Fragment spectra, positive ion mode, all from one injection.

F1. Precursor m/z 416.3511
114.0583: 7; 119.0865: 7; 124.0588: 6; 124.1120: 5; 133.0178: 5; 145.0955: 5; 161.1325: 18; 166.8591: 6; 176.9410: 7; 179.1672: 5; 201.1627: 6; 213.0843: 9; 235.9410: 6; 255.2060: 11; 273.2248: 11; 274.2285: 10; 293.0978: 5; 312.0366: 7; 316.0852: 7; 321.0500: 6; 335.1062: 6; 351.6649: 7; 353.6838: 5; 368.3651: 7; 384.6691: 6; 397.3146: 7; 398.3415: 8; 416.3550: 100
Likely Tomatidine, CC1CCC2(NC1)OC1CC3C4CCC5CC(O)CCC5(C)C4CCC3(C)C1C2C or a close isomer (C27H45NO2, [M+H]+). Observed at 269 s.

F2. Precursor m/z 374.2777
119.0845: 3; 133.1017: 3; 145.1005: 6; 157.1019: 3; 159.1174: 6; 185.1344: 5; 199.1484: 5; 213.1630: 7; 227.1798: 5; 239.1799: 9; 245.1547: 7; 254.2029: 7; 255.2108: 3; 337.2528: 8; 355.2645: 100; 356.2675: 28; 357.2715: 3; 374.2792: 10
Candidate ion formulas, none certain: C22H36N3O2+ 0.67. Top candidate: [M+H]+ of C22H35N3O2. Assuming C22H36N3O2+: fragments: 245.1547 C16H21O2+, 239.1799 C18H23+, 227.1798 C17H23+, 213.1630 C16H21+, 199.1484 C15H19+, 159.1174 C12H15+, 145.1005 C11H13+. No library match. Observed at 274 s.

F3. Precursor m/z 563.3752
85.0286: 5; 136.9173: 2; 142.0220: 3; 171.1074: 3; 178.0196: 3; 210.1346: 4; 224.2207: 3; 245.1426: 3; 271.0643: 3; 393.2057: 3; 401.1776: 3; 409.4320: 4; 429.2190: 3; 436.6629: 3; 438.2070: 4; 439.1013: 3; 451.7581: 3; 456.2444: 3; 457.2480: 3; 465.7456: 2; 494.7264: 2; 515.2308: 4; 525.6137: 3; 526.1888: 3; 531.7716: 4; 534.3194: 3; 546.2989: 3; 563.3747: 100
Best ion formula, uncertain: C27H56NaO10+. Another ion of the same compound would help confirm this. Observed at 275 s.

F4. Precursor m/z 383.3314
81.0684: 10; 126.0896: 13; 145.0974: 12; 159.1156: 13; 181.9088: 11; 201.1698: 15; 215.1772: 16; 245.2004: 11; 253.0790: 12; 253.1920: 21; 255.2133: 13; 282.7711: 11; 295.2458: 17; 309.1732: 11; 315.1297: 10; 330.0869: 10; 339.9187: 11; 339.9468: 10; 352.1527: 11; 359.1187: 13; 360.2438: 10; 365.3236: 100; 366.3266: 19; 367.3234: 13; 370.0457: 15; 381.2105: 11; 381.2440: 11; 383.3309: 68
Best ion formula, uncertain: C27H43O+. This scan alone may not settle the call. Some main peaks are unassigned, so the spectrum may be mixed. Observed at 278 s.

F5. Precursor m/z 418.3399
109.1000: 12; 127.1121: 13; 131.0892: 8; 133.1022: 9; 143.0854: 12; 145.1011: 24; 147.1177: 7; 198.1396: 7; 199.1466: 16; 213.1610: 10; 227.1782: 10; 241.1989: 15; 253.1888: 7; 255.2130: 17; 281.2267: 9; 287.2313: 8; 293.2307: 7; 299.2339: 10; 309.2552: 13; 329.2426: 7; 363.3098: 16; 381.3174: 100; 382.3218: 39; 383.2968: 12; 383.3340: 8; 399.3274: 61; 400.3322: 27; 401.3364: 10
By mass alone: 147.1177 C11H15+, 145.1011 C11H13+, 143.0854 C11H11+, 133.1022 C10H13+. Formula: undetermined. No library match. Observed at 281 s.

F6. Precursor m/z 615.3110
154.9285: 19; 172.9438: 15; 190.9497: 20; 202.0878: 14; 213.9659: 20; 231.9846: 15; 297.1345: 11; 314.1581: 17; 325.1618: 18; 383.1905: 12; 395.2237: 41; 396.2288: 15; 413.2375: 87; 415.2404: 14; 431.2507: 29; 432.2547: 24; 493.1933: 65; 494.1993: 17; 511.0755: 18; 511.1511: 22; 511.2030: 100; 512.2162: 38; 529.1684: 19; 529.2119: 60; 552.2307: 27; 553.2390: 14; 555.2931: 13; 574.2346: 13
Best ion formula, uncertain: C33H44N4NaO6+. This scan alone may not settle the call. Observed at 282 s.

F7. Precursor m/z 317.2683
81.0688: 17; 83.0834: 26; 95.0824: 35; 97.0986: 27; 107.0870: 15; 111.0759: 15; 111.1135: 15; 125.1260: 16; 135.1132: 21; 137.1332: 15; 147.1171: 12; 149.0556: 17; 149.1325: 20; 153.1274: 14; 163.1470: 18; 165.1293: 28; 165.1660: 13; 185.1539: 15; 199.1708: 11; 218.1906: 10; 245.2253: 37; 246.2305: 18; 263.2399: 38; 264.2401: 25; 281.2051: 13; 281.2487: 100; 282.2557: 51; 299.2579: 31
Likely formula C18H36O4 ([M+H]+, ion C18H37O4+). Observed at 284 s.

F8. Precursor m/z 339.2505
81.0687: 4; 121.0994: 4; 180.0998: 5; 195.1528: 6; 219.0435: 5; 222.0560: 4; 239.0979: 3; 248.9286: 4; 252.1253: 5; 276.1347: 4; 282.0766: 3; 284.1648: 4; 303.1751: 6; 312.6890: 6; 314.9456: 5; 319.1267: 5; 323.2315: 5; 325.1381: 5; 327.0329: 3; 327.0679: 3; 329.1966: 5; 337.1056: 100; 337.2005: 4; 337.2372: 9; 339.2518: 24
Best ion formula, uncertain: C18H36NaO4+. This scan alone may not settle the call. Some main peaks are unassigned, so the spectrum may be mixed. Observed at 285 s.

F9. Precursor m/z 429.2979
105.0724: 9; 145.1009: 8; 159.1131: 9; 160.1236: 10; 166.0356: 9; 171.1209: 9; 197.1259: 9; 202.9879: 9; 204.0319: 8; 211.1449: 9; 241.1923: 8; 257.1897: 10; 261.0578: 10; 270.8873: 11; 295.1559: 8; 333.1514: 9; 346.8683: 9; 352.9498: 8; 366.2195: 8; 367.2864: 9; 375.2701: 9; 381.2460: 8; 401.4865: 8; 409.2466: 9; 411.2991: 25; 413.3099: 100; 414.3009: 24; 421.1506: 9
By mass alone: 145.1009 C11H13+. Formula: undetermined. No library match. Observed at 290 s.

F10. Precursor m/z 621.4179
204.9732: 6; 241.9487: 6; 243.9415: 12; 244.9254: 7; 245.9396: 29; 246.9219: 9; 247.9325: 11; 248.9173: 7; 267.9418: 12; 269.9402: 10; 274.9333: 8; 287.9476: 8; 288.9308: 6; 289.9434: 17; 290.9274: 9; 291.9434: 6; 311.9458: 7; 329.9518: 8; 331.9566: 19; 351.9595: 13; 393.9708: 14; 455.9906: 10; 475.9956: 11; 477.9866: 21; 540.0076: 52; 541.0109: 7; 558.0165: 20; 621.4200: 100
Composition C30H62NaO11+; not identified further. Another ion of the same compound would help confirm this. Some main peaks are unassigned, so the spectrum may be mixed. Observed at 292 s.

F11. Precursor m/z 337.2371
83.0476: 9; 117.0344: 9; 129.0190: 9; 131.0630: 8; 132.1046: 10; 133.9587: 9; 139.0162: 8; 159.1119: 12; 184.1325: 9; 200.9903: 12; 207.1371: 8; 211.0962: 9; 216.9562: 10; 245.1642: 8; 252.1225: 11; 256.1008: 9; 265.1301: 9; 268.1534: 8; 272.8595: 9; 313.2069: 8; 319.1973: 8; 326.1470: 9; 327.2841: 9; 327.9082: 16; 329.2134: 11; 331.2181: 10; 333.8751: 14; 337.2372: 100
Best ion formula, uncertain: C20H33O4+. This scan alone may not settle the call. Observed at 293 s.

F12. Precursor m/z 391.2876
119.0877: 7; 121.9803: 7; 132.0901: 7; 145.1011: 8 (C11H13+); 164.0435: 7; 199.1415: 10; 203.1409: 10; 221.0403: 8; 221.1307: 8; 235.1590: 7; 237.1047: 7; 238.1528: 8; 247.1669: 15; 278.0244: 8; 294.1257: 9; 315.8200: 7; 327.2667: 11 (C23H35O+ (loss of CH2O2 + H2O)); 337.2521: 38 (C24H33O+ (loss of 3 H2O)); 338.2590: 15; 340.0113: 7; 342.0227: 9; 349.0101: 19; 350.1703: 7; 355.2633: 100 (C24H35O2+ (loss of 2 H2O)); 356.2483: 13; 358.0132: 7; 373.2759: 57 (C24H37O3+ (loss of H2O)); 386.1749: 7
Best ion formula, uncertain: C24H39O4+. Likely class: Steroids and steroid derivatives. Observed at 294 s.

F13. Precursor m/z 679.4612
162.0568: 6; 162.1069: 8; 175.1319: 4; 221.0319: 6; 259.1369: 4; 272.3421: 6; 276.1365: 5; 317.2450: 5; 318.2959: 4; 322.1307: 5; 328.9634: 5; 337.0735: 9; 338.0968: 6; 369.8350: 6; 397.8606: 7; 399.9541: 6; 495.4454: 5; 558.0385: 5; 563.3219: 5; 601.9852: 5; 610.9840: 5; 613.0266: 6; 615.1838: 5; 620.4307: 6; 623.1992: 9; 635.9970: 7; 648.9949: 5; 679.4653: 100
Best ion formula, uncertain: C33H68NaO12+. Another ion of the same compound would help confirm this. Observed at 307 s.

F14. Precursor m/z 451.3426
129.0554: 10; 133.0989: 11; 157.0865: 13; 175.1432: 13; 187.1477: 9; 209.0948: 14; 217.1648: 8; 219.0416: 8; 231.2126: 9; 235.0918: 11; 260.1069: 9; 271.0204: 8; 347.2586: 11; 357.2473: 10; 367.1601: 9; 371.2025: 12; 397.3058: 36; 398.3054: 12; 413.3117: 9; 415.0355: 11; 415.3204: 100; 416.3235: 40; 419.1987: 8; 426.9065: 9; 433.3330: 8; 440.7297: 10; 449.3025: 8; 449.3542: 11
Composition C27H47O5+; not identified further. Observed at 309 s.

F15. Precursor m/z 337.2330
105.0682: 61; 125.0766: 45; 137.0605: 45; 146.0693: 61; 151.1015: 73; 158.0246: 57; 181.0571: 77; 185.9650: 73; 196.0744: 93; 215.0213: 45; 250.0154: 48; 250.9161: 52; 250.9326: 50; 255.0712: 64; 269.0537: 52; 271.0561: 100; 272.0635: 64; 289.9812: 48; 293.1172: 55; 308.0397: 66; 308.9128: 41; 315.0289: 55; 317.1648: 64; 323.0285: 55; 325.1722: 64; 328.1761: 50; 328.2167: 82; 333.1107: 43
Best ion formula, uncertain: C18H34NaO4+. Another ion of the same compound would help confirm this. Observed at 309 s.

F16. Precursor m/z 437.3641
85.0653: 12 (C5H9O+); 107.0836: 6; 109.1023: 9 (C8H13+); 117.0698: 6 (C9H9+); 122.1068: 6; 123.1161: 7 (C9H15+); 133.1005: 8 (C10H13+); 135.1160: 15 (C10H15+); 143.1078: 11 (C8H15O2+); 147.1170: 8 (C11H15+); 161.1336: 11 (C12H17+); 163.1423: 6; 173.1326: 6 (C13H17+); 175.1514: 14; 177.1659: 10; 189.1656: 8; 201.1638: 17 (C15H21+); 215.1801: 10 (C16H23+); 255.2103: 24; 283.2430: 13; 289.2579: 10; 357.2820: 9; 365.3199: 15 (C27H41+ (loss of H8O4)); 383.3326: 100 (C27H43O+ (loss of 3 H2O)); 384.3363: 16; 401.3416: 87 (C27H45O2+ (loss of 2 H2O)); 402.3471: 21; 419.3614: 8
Composition C27H49O4+; not identified further. Likely class: Steroids and steroid derivatives. This scan alone may not settle the call. Observed at 311 s.
Ranked candidates for C27H48O4 [M+H]+: 0.13 5beta-cholestane-3alpha,7alpha,12alpha,26-tetrol, CC(CO)CCCC(C)C1CCC2C3C(O)CC4CC(O)CCC4(C)C3CC(O)C12C | 0.05 Cholestane-3,7,12,25-tetrol, CC(CCCC(C)(C)O)C1CCC2C3C(O)CC4CC(O)CCC4(C)C3CC(O)C12C | 0.04 5alpha-Cholestane-3alpha,7alpha,16alpha,26-tetrol, CC(CO)CCCC(C)C1C(O)CC2C3C(O)CC4CC(O)CCC4(C)C3CCC21C | 0.78 other

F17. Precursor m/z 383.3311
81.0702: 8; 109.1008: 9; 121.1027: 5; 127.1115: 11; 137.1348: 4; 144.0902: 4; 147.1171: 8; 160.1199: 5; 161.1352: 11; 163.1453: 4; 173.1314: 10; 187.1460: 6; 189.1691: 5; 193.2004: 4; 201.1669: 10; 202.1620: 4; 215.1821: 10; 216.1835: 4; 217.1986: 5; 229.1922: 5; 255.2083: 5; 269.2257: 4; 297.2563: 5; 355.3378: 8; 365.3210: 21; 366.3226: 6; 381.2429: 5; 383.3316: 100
Composition C27H43O+; not identified further. Observed at 317 s.

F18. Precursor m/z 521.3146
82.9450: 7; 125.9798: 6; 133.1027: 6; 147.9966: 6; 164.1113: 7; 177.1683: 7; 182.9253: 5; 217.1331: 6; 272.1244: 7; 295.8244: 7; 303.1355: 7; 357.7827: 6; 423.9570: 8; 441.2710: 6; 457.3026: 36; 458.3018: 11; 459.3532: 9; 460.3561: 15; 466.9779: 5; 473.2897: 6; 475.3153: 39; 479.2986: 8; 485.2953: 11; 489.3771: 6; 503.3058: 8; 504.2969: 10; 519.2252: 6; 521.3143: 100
Best ion formula, uncertain: C29H45O8+. This scan alone may not settle the call. Observed at 317 s.

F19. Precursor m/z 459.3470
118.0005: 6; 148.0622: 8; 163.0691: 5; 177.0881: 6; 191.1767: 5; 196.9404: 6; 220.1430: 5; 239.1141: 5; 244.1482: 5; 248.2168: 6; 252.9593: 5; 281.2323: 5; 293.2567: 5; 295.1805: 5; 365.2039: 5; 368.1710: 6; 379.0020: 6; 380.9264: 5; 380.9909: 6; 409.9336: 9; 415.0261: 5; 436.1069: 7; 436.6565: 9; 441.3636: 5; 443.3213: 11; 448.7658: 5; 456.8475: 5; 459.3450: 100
Best ion formula, uncertain: C29H47O4+. This scan alone may not settle the call. Observed at 317 s.

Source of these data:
Organism: Homo sapiens
Acquired on: impact
Study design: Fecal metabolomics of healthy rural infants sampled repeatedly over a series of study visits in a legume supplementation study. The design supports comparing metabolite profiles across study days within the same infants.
Clinical group: healthy
Material: feces
Extract: ethanol-water (9:1)
Time: day 18
Method: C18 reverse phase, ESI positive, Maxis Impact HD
Dataset: Malawi Legume Study
Tags: Stool, metabolomics
